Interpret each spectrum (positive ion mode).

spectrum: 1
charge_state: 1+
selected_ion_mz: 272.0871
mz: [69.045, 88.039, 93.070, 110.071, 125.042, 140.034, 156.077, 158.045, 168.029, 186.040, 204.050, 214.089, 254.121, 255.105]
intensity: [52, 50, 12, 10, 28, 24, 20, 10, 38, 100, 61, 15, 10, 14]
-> Formula candidates: C10H14N3O6+, score 0.85. Top candidate: [M+H]+ of C10H13N3O6. If C10H14N3O6+: main product ions: 204.050 C7H10NO6+, 186.040 C7H8NO5+, 168.029 C7H6NO4+, 158.045 C6H8NO4+, 156.077 C6H10N3O2+, 140.034 C6H6NO3+, 110.071 C5H8N3+, 93.070 C7H9+, 88.039 C3H6NO2+, 69.045 C3H5N2+. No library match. Observed at 128 s.

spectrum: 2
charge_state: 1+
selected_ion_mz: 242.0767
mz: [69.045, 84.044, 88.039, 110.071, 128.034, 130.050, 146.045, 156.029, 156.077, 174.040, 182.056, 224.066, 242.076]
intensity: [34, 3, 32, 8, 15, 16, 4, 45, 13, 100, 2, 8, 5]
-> C9H12N3O5+; most likely C9H11N3O5 as [M+H]+. No structure assigned. Likely class: Carboxylic acids and derivatives. Estimated probability 0.85. Observed at 129 s.
Peak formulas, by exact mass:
  69.045 C3H5N2+
  88.039 C3H6NO2+
  110.071 C5H8N3+
  128.034 C5H6NO3+
  130.050 C5H8NO3+
  146.045 C5H8NO4+ (loss of C4H4N2O)
  156.029 C6H6NO4+ (loss of C3H6N2O)
  156.077 C6H10N3O2+ (loss of C3H2O3)
  174.040 C6H8NO5+ (loss of C3H4N2)
  224.066 C9H10N3O4+ (loss of H2O)
  242.076 C9H12N3O5+ precursor

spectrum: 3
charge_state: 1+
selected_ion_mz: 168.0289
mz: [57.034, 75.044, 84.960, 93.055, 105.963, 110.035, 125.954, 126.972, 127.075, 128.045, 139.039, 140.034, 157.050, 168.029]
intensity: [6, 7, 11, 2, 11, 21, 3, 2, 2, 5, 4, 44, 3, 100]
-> C7H6NO4+; most likely C7H5NO4 as [M+H]+. No structure assigned. Observed at 130 s.

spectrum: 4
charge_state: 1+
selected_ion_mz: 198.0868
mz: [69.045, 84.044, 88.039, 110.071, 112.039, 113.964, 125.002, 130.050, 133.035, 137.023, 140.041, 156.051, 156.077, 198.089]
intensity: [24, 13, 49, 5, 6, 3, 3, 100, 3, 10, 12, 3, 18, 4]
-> C8H12N3O3+; most likely C8H11N3O3 as [M+H]+. No structure assigned. Estimated probability 0.87. Observed at 132 s.
Ranked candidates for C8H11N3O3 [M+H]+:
  2-acetamido-3-pyrazol-1-ylpropanoic acid, CC(=O)NC(Cn1cccn1)C(=O)O (in silico) 11%
  something else 89%
Peak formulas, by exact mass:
  69.045 C3H5N2+
  84.044 C4H6NO+
  88.039 C3H6NO2+
  110.071 C5H8N3+ (loss of C3H4O3)
  112.039 C5H6NO2+ (loss of C3H6N2O)
  130.050 C5H8NO3+ (loss of C3H4N2)
  137.023 C7H5O3+ (loss of CH7N3)
  156.077 C6H10N3O2+ (loss of C2H2O)
  198.089 C8H12N3O3+ precursor

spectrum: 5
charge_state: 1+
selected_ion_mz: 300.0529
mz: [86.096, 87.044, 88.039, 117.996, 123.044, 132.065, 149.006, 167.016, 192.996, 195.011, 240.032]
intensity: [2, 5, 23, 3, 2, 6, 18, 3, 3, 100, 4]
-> C12H14NO6S+; most likely C12H13NO6S as [M+H]+. No structure assigned. Estimated probability 0.81. Observed at 133 s.
Ranked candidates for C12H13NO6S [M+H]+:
  NC(CSc1c(C=CC(=O)O)ccc(O)c1O)C(=O)O 28%
  NC(CSC(=Cc1ccc(O)c(O)c1)C(=O)O)C(=O)O (in silico) 7%
  something else 65%
Peak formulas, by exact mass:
  87.044 C4H7O2+
  88.039 C3H6NO2+
  132.065 C5H10NO3+
  149.006 C8H5OS+
  195.011 C9H7O3S+

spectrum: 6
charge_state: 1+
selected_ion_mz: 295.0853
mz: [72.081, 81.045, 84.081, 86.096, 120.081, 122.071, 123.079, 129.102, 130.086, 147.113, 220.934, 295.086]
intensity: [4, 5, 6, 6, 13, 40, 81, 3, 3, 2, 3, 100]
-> C12H15N4O3S+; most likely C12H14N4O3S as [M+H]+. No structure assigned. Estimated probability 0.71. Observed at 137 s.
Ranked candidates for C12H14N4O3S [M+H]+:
  Cc1ncc(Cn2c(C)c(CC(=O)O)sc2=O)c(N)n1 (in silico) 13%
  something else 87%
Peak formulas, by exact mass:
  72.081 C4H10N+
  81.045 C4H5N2+
  84.081 C5H10N+
  120.081 C8H10N+
  122.071 C6H8N3+
  123.079 C6H9N3+•
  295.086 C12H15N4O3S+ precursor

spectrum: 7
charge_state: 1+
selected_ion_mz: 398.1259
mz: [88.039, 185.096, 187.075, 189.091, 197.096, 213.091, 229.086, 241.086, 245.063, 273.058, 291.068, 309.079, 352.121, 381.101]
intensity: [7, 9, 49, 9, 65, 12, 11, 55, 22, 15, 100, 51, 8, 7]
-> Reads as calcium adduct ion (CaC14H30O8S+). Estimated probability 0.57. Observed at 149 s.

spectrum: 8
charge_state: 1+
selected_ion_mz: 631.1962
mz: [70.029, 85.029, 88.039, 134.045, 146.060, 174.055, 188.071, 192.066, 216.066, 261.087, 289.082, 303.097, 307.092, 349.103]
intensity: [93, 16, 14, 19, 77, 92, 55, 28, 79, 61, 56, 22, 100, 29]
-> [M+H]+ of C26H34N2O16; a weak lead is O=C(O)CC(NC(=O)CC1C(=O)N(C2OC(CO)C(OC3OC(CO)C(O)C(O)C3O)C(O)C2O)c2ccccc21)C(=O)O or something close to it. Estimated probability 0.51. Observed at 149 s.
Ranked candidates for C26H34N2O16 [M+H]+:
  O=C(O)CC(NC(=O)CC1C(=O)N(C2OC(CO)C(OC3OC(CO)C(O)C(O)C3O)C(O)C2O)c2ccccc21)C(=O)O 35%
  something else 65%
Peak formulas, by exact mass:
  70.029 C3H4NO+
  85.029 C4H5O2+
  88.039 C3H6NO2+
  134.045 C4H8NO4+
  146.060 C9H8NO+
  174.055 C10H8NO2+
  188.071 C11H10NO2+
  192.066 C10H10NO3+
  216.066 C12H10NO3+
  261.087 C13H13N2O4+
  289.082 C14H13N2O5+
  303.097 C15H15N2O5+
  307.092 C14H15N2O6+
  349.103 C16H17N2O7+

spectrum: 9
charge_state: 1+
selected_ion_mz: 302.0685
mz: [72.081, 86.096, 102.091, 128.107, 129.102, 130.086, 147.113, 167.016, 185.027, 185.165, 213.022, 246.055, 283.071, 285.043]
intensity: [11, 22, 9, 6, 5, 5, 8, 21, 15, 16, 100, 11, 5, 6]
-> The ion is C12H16NO6S+. A better scan would help confirm this. Estimated probability 0.95. Observed at 152 s.
Ranked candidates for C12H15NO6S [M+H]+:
  NC(CSc1cc(CCC(=O)O)cc(O)c1O)C(=O)O (in silico) 11%
  something else 89%
Peak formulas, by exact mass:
  72.081 C4H10N+
  86.096 C5H12N+
  102.091 C5H12NO+
  130.086 C6H12NO2+
  167.016 C8H7O2S+
  185.027 C8H9O3S+
  213.022 C9H9O4S+ (loss of C3H7NO2)
  246.055 C10H14O5S+•
  285.043 C12H13O6S+ (loss of NH3)

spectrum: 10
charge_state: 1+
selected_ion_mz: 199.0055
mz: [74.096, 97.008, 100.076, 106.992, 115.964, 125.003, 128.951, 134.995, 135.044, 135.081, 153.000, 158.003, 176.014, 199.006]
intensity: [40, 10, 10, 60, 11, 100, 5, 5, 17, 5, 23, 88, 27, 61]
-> Losses from the precursor: CH2O2 to 153.000. No confident formula. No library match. Observed at 152 s.

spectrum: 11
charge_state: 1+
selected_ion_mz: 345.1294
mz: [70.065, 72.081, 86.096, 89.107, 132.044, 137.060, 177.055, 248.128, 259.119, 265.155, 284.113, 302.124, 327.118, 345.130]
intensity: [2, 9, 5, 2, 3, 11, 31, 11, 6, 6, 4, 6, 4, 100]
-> Losses from the precursor: HNCO to 302.124. Low-mass fragments fit 137.060 C8H9O2+, 89.107 C4H13N2+, 86.096 C5H12N+, 72.081 C4H10N+, 70.065 C4H8N+. Possible markers: 86.096 (leucine or isoleucine immonium). No confident formula. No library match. Observed at 156 s.

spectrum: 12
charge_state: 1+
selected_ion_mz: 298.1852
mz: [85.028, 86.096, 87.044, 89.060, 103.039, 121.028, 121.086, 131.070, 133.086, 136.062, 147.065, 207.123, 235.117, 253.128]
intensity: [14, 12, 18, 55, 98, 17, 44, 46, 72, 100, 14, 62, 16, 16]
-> Tentative composition C12H28NO7+. The call may need more than this one scan. Estimated probability 0.75. Observed at 156 s.
Ranked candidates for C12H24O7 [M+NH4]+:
  O=CCOCCOCCOCCOCCOCCO 8%
  1,4,7,10,13,16-hexaoxacyclooctadecan-2-ol, OC1COCCOCCOCCOCCOCCO1 5%
  something else 87%
Peak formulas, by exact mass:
  85.028 C4H5O2+
  87.044 C4H7O2+
  89.060 C4H9O2+
  103.039 C4H7O3+
  121.028 C7H5O2+
  121.086 C5H13O3+
  131.070 C6H11O3+
  133.086 C6H13O3+
  147.065 C6H11O4+
  207.123 C9H19O5+ (loss of C3H9NO2)
  235.117 C10H19O6+ (loss of C2H9NO)
  253.128 C10H21O7+ (loss of C2H7N)

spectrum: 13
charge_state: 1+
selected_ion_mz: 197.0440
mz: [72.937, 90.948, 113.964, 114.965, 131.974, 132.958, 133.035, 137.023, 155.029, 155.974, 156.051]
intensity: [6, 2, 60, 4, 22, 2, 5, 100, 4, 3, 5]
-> Tentative composition C9H9O5+. Estimated probability 0.74. Observed at 161 s.
Peak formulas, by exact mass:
  137.023 C7H5O3+ (loss of C2H4O2)

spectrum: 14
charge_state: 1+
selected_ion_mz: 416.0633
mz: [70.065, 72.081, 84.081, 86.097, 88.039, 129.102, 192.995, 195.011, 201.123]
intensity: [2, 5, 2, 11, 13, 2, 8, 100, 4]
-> Low-mass fragments fit 88.039 C3H6NO2+, 86.097 C5H12N+. No confident formula. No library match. Observed at 164 s.

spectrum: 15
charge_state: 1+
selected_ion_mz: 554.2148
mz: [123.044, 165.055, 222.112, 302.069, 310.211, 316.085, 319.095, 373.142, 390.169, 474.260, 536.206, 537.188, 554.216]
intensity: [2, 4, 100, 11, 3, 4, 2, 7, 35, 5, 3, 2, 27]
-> Tentative composition C25H36N3O9S+. Estimated probability 0.70. Observed at 165 s.
Peak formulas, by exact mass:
  222.112 C12H16NO3+
  302.069 C12H16NO6S+
  474.260 C25H36N3O6+ (loss of SO3)
  554.216 C25H36N3O9S+ precursor

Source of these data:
Species: Ursus arctos
Acquired on: Q Exactive
Preparation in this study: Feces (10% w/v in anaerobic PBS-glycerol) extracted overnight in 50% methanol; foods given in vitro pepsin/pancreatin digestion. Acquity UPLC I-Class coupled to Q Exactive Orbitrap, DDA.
Material: feces
Method: LC-MS/MS, Q Exactive, DDA
Extract: 50% methanol
Project: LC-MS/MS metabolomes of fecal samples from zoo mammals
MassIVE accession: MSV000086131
